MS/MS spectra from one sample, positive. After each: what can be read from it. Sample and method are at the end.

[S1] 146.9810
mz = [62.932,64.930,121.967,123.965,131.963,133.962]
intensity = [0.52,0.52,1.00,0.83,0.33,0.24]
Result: Likely inorganic or metal-containing ion. Elutes at 10.6 min.

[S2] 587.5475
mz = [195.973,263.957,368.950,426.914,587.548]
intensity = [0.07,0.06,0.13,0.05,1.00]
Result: Likely inorganic or metal-containing ion. Elutes at 10.7 min.

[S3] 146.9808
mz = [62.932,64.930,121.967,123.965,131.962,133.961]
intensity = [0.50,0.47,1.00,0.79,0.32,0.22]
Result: Likely inorganic or metal-containing ion. Elutes at 11.1 min.

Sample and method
Mass spectrometer: maXis
Study design: Tomato samples from different sources (grocery store, farmer's market, home garden), product types (fresh, canned, sundried) and ripening days were profiled by untargeted LC-MS/MS for a food metabolomics class. The design allows comparison of storage time and product type.
Run details: run type: blank; method: C18 reverse phase, positive ESI, maXis Impact
Title: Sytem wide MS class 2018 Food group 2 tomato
Tags: tomato, food, GFOP
MassIVE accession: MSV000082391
